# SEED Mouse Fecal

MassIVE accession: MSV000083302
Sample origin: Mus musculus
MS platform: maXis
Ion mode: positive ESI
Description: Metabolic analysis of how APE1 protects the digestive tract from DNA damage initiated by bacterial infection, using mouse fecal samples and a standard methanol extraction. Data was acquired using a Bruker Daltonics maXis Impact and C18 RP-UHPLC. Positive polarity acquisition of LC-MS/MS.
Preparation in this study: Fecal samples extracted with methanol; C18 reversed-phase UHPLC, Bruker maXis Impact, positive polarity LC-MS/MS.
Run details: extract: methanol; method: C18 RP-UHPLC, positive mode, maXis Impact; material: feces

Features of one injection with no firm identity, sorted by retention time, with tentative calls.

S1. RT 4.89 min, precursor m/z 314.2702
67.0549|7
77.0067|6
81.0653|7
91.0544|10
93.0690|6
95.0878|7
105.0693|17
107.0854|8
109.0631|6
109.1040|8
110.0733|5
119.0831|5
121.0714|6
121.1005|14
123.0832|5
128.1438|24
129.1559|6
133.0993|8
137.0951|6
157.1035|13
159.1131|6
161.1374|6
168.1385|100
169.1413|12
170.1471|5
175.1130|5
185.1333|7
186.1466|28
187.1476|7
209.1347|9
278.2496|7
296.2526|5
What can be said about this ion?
Tentative composition C18H36NO3+.
Peaks: 67.0549 = C5H7+ | 91.0544 = C7H7+ | 93.0690 = C7H9+ | 105.0693 = C8H9+ | 107.0854 = C8H11+ | 121.1005 = C9H13+ | 128.1438 = C8H18N+ | 137.0951 = C9H13O+ | 168.1385 = C10H18NO+ | 278.2496 = C18H32NO+ loss of 2 H2O

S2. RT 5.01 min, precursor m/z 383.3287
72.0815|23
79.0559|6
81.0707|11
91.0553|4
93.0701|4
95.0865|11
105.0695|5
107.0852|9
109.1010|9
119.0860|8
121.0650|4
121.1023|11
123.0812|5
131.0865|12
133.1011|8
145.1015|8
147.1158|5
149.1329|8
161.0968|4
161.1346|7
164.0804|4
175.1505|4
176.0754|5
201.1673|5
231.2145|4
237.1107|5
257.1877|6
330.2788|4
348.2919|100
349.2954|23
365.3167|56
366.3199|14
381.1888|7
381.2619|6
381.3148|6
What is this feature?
C22H43N2O3+; most likely C22H42N2O3 as [M+H]+. No structure assigned.
Peaks: 72.0815 = C4H10N+ | 81.0707 = C6H9+ | 91.0553 = C7H7+ | 93.0701 = C7H9+ | 95.0865 = C7H11+ | 105.0695 = C8H9+ | 107.0852 = C8H11+ | 109.1010 = C8H13+ | 119.0860 = C9H11+ | 121.0650 = C8H9O+ | 121.1023 = C9H13+ | 123.0812 = C8H11O+ | 131.0865 = C10H11+ | 133.1011 = C10H13+ | 145.1015 = C11H13+ | 147.1158 = C11H15+ | 149.1329 = C11H17+ | 161.0968 = C11H13O+ | 257.1877 = C13H25N2O3+ | 330.2788 = C22H36NO+ loss of 2 H2O + NH3 | 348.2919 = C22H38NO2+ loss of H2O + NH3 | 365.3167 = C22H41N2O2+ loss of H2O

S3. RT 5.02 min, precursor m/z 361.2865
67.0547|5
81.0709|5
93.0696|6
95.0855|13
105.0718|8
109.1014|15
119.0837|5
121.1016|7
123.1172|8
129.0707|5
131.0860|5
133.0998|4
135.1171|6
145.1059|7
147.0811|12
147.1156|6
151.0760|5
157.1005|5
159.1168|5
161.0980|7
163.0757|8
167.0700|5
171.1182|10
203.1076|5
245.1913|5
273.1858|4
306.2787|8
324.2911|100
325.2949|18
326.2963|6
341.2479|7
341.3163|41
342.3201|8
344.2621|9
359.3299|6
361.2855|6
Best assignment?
The ion is C22H37N2O2+. A better scan would help confirm this. Some main peaks are unassigned, so the spectrum may be mixed.

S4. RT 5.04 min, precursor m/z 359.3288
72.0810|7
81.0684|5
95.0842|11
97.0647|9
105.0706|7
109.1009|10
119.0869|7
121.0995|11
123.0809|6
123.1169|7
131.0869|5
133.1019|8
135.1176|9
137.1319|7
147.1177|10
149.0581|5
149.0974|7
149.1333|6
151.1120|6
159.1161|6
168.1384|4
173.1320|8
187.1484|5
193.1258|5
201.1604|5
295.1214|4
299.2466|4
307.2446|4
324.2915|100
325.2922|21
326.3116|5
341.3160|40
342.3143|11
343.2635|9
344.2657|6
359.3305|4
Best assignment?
C20H43N2O3+; most likely C20H42N2O3 as [M+H]+. No structure assigned. A better scan would help confirm this.
Candidates for C20H42N2O3 [M+H]+, with the chance of each: NCCCCNC(=O)CCCCCCCCC(O)CCCCCCO (in silico) (0.07) | NCCCCNC(=O)CCCCCCCC(O)CCCCCCCO (in silico) (0.06) | other (0.87)
Peaks: 72.0810 = C4H10N+ | 81.0684 = C6H9+ | 95.0842 = C7H11+ | 97.0647 = C6H9O+ | 105.0706 = C8H9+ | 109.1009 = C8H13+ | 119.0869 = C9H11+ | 123.0809 = C8H11O+ | 123.1169 = C9H15+ | 131.0869 = C10H11+ | 133.1019 = C10H13+ | 135.1176 = C10H15+ | 137.1319 = C10H17+ | 147.1177 = C11H15+ | 149.0974 = C10H13O+ | 149.1333 = C11H17+ | 151.1120 = C10H15O+ | 159.1161 = C12H15+ | 168.1384 = C10H18NO+ | 173.1320 = C13H17+ | 187.1484 = C14H19+ | 201.1604 = C10H21N2O2+ | 324.2915 = C20H38NO2+ loss of H2O + NH3 | 341.3160 = C20H41N2O2+ loss of H2O | 359.3305 = C20H43N2O3+ precursor

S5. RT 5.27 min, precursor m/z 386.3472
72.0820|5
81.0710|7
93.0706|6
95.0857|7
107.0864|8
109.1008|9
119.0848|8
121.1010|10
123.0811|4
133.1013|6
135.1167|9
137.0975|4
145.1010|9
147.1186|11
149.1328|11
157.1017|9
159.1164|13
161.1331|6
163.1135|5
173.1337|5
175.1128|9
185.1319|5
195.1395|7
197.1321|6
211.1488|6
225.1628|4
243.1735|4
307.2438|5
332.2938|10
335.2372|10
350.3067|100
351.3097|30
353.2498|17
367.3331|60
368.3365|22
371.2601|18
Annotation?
Fragments with one fitting formula: 161.1331 C12H17+, 157.1017 C12H13+, 149.1328 C11H17+, 133.1013 C10H13+, 107.0864 C8H11+, 95.0857 C7H11+, 93.0706 C7H9+, 81.0710 C6H9+, 72.0820 C4H10N+. No formula scored well. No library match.

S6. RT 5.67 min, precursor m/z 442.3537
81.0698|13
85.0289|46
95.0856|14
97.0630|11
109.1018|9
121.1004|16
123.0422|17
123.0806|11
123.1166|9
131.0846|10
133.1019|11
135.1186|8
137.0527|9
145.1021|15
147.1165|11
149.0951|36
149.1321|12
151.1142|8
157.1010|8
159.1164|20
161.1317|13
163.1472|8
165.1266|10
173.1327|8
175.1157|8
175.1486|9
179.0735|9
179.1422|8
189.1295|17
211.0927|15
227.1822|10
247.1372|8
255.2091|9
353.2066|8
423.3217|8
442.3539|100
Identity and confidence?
Tentative composition C25H48NO5+. A better scan would help confirm this.
Peaks: 81.0698 = C6H9+ | 85.0289 = C4H5O2+ | 95.0856 = C7H11+ | 109.1018 = C8H13+ | 121.1004 = C9H13+ | 123.0806 = C8H11O+ | 123.1166 = C9H15+ | 131.0846 = C10H11+ | 133.1019 = C10H13+ | 145.1021 = C11H13+ | 147.1165 = C11H15+ | 149.0951 = C10H13O+ | 149.1321 = C11H17+ | 157.1010 = C12H13+ | 159.1164 = C12H15+ | 161.1317 = C12H17+ | 163.1472 = C12H19+ | 165.1266 = C11H17O+ | 173.1327 = C13H17+ | 175.1486 = C13H19+ | 179.1422 = C12H19O+ | 442.3539 = C25H48NO5+ precursor

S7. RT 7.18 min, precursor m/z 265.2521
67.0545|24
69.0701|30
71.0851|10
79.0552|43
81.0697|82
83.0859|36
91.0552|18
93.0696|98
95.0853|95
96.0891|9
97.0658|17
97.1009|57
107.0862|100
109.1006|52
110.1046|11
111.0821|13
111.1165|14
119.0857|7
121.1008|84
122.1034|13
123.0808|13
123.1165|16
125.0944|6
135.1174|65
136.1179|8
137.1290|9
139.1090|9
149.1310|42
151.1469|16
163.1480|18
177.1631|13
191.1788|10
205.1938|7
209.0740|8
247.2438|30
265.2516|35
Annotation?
The ion is C18H33O+. Likely class: Fatty Acyls. A better scan would help confirm this.
Peaks: 67.0545 = C5H7+ | 69.0701 = C5H9+ | 71.0851 = C5H11+ | 79.0552 = C6H7+ | 81.0697 = C6H9+ | 83.0859 = C6H11+ | 91.0552 = C7H7+ | 93.0696 = C7H9+ | 95.0853 = C7H11+ | 97.0658 = C6H9O+ | 97.1009 = C7H13+ | 107.0862 = C8H11+ | 109.1006 = C8H13+ | 111.1165 = C8H15+ | 119.0857 = C9H11+ | 121.1008 = C9H13+ | 123.0808 = C8H11O+ | 123.1165 = C9H15+ | 135.1174 = C10H15+ | 151.1469 = C11H19+ | 163.1480 = C12H19+ | 177.1631 = C13H21+ loss of C5H12O | 191.1788 = C14H23+ loss of C4H10O | 205.1938 = C15H25+ loss of C3H8O | 247.2438 = C18H31+ loss of H2O | 265.2516 = C18H33O+ precursor

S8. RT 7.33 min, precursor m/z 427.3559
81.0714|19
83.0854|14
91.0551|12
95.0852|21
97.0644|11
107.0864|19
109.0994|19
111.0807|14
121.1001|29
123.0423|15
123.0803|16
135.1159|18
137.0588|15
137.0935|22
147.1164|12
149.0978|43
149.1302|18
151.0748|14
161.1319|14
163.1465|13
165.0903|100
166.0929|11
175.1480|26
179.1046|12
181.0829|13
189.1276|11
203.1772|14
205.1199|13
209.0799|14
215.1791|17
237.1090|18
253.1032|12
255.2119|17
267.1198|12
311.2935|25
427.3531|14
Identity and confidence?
Tentative composition C29H47O2+.
Candidates for C29H46O2 [M+H]+, with the chance of each: Cholesta-3,5-dien-3-ol acetate, CC(=O)OC1=CC2=CCC3C(CCC4(C)C(C(C)CCCC(C)C)CCC34)C2(C)CC1 (0.07) | CC(=O)OC1=CCC2(C)C(=C1)CCC1C2CCC2(C)C(C(C)CCCC(C)C)CCC12 (0.03) | other (0.90)
Peaks: 81.0714 = C6H9+ | 83.0854 = C6H11+ | 91.0551 = C7H7+ | 95.0852 = C7H11+ | 97.0644 = C6H9O+ | 107.0864 = C8H11+ | 111.0807 = C7H11O+ | 121.1001 = C9H13+ | 123.0803 = C8H11O+ | 135.1159 = C10H15+ | 137.0588 = C8H9O2+ | 147.1164 = C11H15+ | 151.0748 = C9H11O2+ | 161.1319 = C12H17+ | 165.0903 = C10H13O2+ | 175.1480 = C13H19+ | 189.1276 = C13H17O+ | 215.1791 = C16H23+ | 255.2119 = C19H27+ | 311.2935 = C20H39O2+ | 427.3531 = C29H47O2+ precursor

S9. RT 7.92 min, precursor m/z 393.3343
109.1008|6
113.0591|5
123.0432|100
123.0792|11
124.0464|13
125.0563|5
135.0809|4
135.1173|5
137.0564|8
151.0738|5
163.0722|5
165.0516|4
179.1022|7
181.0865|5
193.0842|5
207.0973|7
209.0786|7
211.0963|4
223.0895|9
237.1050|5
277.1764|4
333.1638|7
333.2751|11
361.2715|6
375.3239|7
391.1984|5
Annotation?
C25H45O3+; most likely C25H44O3 as [M+H]+. No structure assigned. A better scan would help confirm this.
Peaks: 109.1008 = C8H13+ | 113.0591 = C6H9O2+ | 123.0432 = C7H7O2+ | 123.0792 = C8H11O+ | 135.0809 = C9H11O+ | 135.1173 = C10H15+ | 181.0865 = C10H13O3+ | 375.3239 = C25H43O2+ loss of H2O

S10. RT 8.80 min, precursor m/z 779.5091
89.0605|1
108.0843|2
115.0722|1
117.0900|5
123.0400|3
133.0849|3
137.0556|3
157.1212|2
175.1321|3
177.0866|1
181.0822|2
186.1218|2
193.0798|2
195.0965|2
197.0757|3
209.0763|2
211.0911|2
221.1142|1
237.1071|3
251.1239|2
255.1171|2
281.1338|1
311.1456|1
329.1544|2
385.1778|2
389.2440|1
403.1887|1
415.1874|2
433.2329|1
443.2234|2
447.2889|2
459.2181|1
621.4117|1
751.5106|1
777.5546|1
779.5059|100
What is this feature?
Precursor loses CO to 751.5106. Fragments with one fitting formula: 89.0605 C4H9O2+. No formula scored well. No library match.

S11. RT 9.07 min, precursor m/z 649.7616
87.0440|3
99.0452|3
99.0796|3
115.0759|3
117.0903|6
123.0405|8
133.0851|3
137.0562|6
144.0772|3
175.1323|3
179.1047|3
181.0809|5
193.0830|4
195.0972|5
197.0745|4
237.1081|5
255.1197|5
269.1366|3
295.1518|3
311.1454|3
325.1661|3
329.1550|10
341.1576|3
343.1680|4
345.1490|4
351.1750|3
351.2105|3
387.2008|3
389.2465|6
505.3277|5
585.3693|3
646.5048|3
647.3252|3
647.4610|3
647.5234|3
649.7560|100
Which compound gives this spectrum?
Fragments with one fitting formula: 99.0452 C5H7O2+, 87.0440 C4H7O2+. No formula scored well. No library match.

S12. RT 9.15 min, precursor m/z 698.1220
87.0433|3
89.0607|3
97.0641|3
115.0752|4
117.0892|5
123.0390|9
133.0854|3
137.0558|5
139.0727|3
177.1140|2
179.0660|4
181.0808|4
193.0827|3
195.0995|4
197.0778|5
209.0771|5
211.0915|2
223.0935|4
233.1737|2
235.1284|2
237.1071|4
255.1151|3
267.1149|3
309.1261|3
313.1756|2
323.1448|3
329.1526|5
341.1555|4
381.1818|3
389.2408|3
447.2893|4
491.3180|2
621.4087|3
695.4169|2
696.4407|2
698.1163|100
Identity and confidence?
Fragments with one fitting formula: 89.0607 C4H9O2+, 87.0433 C4H7O2+. No formula scored well. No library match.

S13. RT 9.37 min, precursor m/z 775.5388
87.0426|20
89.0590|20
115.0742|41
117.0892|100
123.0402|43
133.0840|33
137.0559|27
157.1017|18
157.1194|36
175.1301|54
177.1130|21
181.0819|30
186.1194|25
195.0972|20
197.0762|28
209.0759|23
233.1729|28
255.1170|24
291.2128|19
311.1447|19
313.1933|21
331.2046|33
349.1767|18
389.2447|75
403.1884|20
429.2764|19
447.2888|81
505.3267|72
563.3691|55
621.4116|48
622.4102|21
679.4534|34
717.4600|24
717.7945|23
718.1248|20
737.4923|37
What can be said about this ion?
Fragments with one fitting formula: 157.1017 C12H13+, 89.0590 C4H9O2+, 87.0426 C4H7O2+. No formula scored well. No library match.

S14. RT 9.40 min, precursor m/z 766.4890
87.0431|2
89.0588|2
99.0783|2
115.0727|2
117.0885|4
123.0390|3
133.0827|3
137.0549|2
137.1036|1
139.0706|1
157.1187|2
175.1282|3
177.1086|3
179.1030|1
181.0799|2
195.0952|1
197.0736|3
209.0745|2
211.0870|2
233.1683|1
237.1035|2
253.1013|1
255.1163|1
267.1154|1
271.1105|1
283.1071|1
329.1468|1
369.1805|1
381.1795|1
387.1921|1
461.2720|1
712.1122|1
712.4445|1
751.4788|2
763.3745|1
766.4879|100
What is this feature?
Fragments with one fitting formula: 89.0588 C4H9O2+, 87.0431 C4H7O2+. No formula scored well. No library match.

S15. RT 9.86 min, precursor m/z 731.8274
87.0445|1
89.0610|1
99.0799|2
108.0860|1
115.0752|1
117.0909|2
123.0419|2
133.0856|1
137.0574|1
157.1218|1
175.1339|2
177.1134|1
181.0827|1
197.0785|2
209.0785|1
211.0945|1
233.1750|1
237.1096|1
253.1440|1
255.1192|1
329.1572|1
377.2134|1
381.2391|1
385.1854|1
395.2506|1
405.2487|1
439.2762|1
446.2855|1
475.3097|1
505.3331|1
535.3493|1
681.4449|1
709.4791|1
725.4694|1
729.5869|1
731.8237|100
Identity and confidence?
Fragments with one fitting formula: 89.0610 C4H9O2+, 87.0445 C4H7O2+. No formula scored well. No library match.

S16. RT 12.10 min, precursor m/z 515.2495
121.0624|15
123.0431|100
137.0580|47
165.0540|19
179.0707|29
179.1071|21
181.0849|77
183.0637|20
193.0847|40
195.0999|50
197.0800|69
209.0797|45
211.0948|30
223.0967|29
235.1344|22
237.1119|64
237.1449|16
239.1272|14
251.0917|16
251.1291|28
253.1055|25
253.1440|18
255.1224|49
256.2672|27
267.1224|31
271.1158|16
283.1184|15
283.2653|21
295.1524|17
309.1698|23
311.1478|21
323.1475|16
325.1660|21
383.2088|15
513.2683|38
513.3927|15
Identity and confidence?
Precursor loses C5H8O4 to 383.2088. Ranked ion formulas (unconfirmed): C25H39O11+ (score 0.29, explains 86%). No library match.

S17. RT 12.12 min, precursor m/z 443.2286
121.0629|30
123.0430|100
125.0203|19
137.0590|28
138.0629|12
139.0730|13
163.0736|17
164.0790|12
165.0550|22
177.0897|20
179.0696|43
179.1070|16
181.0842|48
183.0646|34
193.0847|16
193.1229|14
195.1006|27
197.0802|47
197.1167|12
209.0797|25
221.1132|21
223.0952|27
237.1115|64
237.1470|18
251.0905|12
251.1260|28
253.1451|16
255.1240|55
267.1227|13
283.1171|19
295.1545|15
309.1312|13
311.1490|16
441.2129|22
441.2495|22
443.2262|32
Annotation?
Tentative composition C20H36NaO9+. This ion alone may not settle the call.
Peaks: 121.0629 = C6H10NaO+ | 125.0203 = C4H6NaO3+ | 137.0590 = C8H9O2+ | 139.0730 = C6H12NaO2+ | 163.0736 = C8H12NaO2+ | 165.0550 = C9H9O3+ | 179.1070 = C11H15O2+ | 181.0842 = C8H14NaO3+ | 183.0646 = C9H11O4+ | 193.1229 = C12H17O2+ | 221.1132 = C11H18NaO3+ | 251.0905 = C11H16NaO5+ | 251.1260 = C12H20NaO4+ | 253.1451 = C14H21O4+ | 255.1240 = C13H19O5+ | 267.1227 = C12H20NaO5+ | 283.1171 = C12H20NaO6+ | 309.1312 = C14H22NaO6+ | 311.1490 = C14H24NaO6+ | 443.2262 = C20H36NaO9+ precursor

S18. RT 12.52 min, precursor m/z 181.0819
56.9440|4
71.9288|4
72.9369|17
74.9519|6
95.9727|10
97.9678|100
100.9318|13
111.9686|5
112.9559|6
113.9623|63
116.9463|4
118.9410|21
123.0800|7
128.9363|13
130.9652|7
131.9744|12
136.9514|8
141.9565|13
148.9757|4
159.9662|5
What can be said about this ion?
Reads as inorganic or metal-containing ion.
